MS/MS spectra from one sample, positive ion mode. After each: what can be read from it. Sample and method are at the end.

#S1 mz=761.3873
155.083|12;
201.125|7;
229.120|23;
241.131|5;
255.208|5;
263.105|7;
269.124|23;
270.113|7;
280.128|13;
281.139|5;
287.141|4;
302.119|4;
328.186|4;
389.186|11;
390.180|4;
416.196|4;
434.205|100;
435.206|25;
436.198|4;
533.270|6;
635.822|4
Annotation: Best ion formula, uncertain: C35H53N8O11+. RT = 4.1 min.
Fragment ions: 302.119 C20H16NO2+; 281.139 C15H21O5+; 270.113 C16H16NO3+; 255.208 C14H27N2O2+; 241.131 C10H17N4O3+; 155.083 C7H11N2O2+
Possible structures for C35H52N8O11 [M+H]+ (probability): CCC(C)C(NC(=O)C(N)CC(=O)O)C(=O)NC(C(=O)N1CCCC1C(=O)NCC(=O)NC(CC(N)=O)C(=O)NC(Cc1ccccc1)C(=O)O)C(C)C (in silico) 0.10; something else 0.90

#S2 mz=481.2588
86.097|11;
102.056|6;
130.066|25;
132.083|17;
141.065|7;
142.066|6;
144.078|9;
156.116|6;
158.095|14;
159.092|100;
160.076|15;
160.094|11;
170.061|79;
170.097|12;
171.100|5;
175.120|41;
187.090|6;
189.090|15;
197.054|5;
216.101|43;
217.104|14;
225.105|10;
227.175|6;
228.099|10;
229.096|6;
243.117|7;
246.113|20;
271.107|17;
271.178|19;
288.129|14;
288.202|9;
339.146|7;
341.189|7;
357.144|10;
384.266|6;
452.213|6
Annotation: Small ions: 170.097 C12H12N+, 159.092 C10H11N2+, 142.066 C10H8N+, 130.066 C9H8N+, 102.056 C4H8NO2+, 86.097 C5H12N+. Formula: undetermined. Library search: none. RT = 3.8 min

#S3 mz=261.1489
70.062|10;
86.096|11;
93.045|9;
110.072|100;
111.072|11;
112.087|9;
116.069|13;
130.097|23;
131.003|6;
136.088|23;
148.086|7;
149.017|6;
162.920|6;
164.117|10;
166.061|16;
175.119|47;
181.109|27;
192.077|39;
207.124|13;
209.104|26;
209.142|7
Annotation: Small ions: 86.096 C5H12N+. Formula: undetermined. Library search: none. RT = 2.5 min

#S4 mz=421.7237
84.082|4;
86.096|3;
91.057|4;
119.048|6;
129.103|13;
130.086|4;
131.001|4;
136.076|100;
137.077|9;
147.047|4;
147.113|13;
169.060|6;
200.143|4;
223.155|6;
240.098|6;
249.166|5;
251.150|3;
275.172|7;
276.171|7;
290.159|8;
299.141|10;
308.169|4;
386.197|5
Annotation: Small ions: 147.113 C6H15N2O2+, 129.103 C6H13N2O+. Formula: undetermined. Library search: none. RT = 3.2 min

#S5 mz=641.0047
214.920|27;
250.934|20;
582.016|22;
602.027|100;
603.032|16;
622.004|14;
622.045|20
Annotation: Reads as inorganic or metal-containing ion. This scan alone may not settle the call. RT = 0.2 min

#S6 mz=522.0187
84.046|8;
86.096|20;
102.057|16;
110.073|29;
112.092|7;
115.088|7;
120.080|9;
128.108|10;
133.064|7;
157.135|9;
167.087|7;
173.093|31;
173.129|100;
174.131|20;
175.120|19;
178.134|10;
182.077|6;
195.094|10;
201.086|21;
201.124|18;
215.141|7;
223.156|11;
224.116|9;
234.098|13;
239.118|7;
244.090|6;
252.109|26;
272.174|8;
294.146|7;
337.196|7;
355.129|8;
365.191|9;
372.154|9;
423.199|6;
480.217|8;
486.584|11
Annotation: Small ions: 157.135 C8H17N2O+, 128.108 C7H14NO+, 115.088 C5H11N2O+. Formula: undetermined. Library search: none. RT = 4.0 min

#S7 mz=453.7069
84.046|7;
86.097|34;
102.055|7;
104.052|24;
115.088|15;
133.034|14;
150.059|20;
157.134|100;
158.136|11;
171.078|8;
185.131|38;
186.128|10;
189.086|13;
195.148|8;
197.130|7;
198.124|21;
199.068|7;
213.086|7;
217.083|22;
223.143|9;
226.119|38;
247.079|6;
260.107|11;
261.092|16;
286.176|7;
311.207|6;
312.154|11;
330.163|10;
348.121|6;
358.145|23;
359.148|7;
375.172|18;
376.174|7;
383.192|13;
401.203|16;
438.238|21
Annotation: Small ions: 157.134 C8H17N2O+, 102.055 C4H8NO2+, 86.097 C5H12N+, 84.046 C4H6NO+. Formula: undetermined. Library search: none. RT = 3.9 min

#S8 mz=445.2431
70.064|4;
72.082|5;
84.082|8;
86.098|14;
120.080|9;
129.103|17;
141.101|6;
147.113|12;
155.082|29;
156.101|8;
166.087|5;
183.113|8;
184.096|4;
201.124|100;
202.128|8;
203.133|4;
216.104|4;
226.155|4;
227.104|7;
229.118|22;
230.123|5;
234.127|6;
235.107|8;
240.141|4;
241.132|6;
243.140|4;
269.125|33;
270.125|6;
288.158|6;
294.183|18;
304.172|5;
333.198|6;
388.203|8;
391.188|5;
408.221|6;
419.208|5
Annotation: Small ions: 155.082 C7H11N2O2+, 147.113 C6H15N2O2+, 120.080 C8H10N+, 86.098 C5H12N+. Formula: undetermined. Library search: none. RT = 3.7 min

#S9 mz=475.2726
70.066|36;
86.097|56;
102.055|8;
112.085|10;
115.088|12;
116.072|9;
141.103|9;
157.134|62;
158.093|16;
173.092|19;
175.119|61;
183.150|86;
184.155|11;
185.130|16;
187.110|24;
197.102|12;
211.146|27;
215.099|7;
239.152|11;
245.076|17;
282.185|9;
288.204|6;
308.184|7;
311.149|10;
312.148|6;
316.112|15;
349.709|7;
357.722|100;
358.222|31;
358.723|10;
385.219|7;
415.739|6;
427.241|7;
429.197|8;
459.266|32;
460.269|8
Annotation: Small ions: 158.093 C6H12N3O2+, 157.134 C8H17N2O+, 116.072 C5H10NO2+, 115.088 C5H11N2O+, 102.055 C4H8NO2+, 86.097 C5H12N+, 70.066 C4H8N+. Formula: undetermined. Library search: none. RT = 3.7 min

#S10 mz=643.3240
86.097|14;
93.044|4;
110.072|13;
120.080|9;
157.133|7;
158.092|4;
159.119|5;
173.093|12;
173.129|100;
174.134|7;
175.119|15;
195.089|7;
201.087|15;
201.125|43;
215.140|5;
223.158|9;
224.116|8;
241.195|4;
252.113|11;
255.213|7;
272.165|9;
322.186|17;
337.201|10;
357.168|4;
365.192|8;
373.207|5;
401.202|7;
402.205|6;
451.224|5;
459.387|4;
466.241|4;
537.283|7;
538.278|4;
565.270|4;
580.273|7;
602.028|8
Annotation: Small ions: 173.129 C8H17N2O2+, 173.093 C7H13N2O3+, 86.097 C5H12N+. Formula: undetermined. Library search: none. RT = 4.1 min

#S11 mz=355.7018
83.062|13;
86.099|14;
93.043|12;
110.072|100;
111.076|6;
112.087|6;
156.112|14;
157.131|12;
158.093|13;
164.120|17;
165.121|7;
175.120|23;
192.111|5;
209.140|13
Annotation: Small ions: 112.087 C5H10N3+, 83.062 C4H7N2+. Formula: undetermined. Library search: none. RT = 1.6 min

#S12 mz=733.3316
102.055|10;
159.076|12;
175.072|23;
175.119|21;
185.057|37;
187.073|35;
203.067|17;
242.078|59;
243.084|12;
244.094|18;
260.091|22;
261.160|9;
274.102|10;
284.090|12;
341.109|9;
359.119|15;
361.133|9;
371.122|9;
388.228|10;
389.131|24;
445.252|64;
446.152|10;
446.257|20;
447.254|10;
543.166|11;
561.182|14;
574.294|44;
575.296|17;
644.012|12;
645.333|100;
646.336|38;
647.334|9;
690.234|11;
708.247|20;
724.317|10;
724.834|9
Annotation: Small ions: 102.055 C4H8NO2+. Formula: undetermined. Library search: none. RT = 3.7 min

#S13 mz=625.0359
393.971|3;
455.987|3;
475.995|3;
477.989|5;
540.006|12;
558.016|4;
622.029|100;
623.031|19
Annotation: Reads as inorganic or metal-containing ion. This scan alone may not settle the call. RT = 0.1 min

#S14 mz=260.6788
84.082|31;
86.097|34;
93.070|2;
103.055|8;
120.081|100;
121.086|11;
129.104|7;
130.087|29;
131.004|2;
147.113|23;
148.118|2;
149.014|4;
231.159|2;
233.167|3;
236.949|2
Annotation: Formula: undetermined. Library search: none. RT = 3.6 min

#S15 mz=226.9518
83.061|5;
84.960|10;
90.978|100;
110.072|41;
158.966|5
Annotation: Reads as inorganic or metal-containing ion. RT = 0.2 min

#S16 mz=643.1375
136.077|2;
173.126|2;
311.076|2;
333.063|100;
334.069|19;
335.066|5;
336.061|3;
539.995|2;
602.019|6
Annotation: Best ion formula, uncertain: C24H28N8NaO8S2+. RT = 4.4 min

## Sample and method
Organism: Homo sapiens
Instrument: maXis
Material: blood plasma
Mdd onset: Before HIV
Clinical group: HIV+, Lifetime MDD
Dataset: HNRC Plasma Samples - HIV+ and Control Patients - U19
